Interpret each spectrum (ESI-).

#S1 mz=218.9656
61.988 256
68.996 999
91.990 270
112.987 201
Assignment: Ion formula probably C3H2ClF6O2-. A better scan would help confirm this. Observed at 1807 s. CE 53.
Annotated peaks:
- m/z 68.996 CF3-

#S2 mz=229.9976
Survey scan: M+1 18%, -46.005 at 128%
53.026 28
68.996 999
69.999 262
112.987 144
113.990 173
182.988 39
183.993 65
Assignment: The ion is C4H3F6O4-. Likely class: Organooxygen compounds. What was isolated is the M+1 isotope of that ion. Observed at 1797 s. CE 53.

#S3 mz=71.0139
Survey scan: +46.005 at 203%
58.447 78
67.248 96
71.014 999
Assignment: The ion is C3H3O2-. A better scan would help confirm this. Observed at 1778 s. CE 53.

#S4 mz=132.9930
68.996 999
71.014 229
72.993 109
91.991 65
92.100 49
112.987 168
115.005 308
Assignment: Small ions: 71.014 C3H3O2-. Formula: undetermined. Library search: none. The spectrum may be mixed. Observed at 1791 s. CE 53.

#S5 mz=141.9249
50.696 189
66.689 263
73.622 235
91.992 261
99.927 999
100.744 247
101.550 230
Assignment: Reads as inorganic or metal-containing ion. A better scan would help confirm this. Observed at 1801 s. CE 53.

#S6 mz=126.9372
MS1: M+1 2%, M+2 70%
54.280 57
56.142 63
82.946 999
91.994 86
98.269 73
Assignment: Reads as inorganic or metal-containing ion. A better scan would help confirm this. Observed at 1787 s. CE 53.

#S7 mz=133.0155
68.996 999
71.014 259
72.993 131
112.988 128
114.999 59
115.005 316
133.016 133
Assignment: Ion formula probably C5HN4O-. A better scan would help confirm this. Much of the strong signal is not assigned to this ion. The spectrum may be mixed. Observed at 1800 s. CE 53.

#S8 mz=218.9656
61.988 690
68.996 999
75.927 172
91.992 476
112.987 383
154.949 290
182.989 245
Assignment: Ion formula probably C3H2ClF6O2-. A better scan would help confirm this. Observed at 1784 s. CE 53.

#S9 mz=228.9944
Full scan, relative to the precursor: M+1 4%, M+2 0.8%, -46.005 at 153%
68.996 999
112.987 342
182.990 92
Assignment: The ion is C4H3F6O4-. Likely class: Organooxygen compounds. Observed at 1800 s. CE 53.
Annotated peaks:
- m/z 182.990 C3HF6O2-
- m/z 68.996 CF3-

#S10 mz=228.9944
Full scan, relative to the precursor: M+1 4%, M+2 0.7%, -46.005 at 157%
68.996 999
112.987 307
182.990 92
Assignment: Ion formula probably C4H3F6O4-. Observed at 1778 s. CE 53.
Annotated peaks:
- m/z 182.990 C3HF6O2-
- m/z 68.996 CF3-

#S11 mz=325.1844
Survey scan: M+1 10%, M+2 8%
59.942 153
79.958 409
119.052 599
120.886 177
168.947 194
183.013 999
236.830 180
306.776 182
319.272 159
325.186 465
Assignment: The ion is C18H29O3S-. A better scan would help confirm this. Observed at 1804 s. CE 53.

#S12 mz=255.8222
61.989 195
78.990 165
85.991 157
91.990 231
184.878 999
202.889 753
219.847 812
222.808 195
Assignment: Reads as inorganic or metal-containing ion. Observed at 1794 s. CE 53.

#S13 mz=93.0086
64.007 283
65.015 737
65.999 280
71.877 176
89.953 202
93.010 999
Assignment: Losses from the precursor: HCN to 65.999, CO to 65.015. Formula: undetermined. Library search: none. Observed at 1788 s. CE 53.

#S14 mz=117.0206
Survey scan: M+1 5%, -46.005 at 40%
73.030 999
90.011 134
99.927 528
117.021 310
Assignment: Reads as inorganic or metal-containing ion. A better scan would help confirm this. Observed at 1801 s. CE 53.

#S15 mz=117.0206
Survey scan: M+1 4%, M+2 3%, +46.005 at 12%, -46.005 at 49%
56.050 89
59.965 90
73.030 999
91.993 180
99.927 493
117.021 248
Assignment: Reads as inorganic or metal-containing ion. A better scan would help confirm this. Observed at 1778 s. CE 53.

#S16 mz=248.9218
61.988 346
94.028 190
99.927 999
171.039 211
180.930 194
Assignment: Reads as inorganic or metal-containing ion. A better scan would help confirm this. Observed at 1784 s. CE 53.

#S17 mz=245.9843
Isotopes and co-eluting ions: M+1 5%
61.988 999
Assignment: Ranked ion formulas (unconfirmed): C4H9NO7PS-, score 0.35. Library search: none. Observed at 1791 s. CE 53.

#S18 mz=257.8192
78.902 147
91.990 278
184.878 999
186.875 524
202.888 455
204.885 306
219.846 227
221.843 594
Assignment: Reads as inorganic or metal-containing ion. Observed at 1775 s. CE 53.

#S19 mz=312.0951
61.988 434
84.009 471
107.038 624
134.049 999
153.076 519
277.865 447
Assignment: Ion formula probably C11H14N5O6-. Observed at 1795 s. CE 53.
Annotated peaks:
- m/z 134.049 C7H6N2O-•
- m/z 107.038 C6H5NO-•
- m/z 84.009 C3H2NO2-

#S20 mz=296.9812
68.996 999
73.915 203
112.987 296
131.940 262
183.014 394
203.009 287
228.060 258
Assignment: Ion formula probably C5H4F6NaO6-. Another ion of the same compound would help confirm this. Much of the strong signal is not assigned to this ion. Observed at 1785 s. CE 53.

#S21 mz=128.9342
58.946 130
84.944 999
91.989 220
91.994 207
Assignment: Reads as inorganic or metal-containing ion. A better scan would help confirm this. Observed at 1775 s. CE 53.

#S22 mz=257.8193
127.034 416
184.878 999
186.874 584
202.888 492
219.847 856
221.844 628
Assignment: Reads as inorganic or metal-containing ion. Observed at 1801 s. CE 53.

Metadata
Species: Mus musculus
Acquired on: Thermo Q Exactive Orbitrap
Preparation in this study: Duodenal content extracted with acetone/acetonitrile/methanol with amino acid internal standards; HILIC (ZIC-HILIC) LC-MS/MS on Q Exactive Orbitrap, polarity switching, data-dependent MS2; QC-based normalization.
Material: duodenum intestinal content
Treatment: vehicle (saline)
Time: 4 h after injection
This injection: sample source: Intestinal content; treatment group: Vehicle
Title: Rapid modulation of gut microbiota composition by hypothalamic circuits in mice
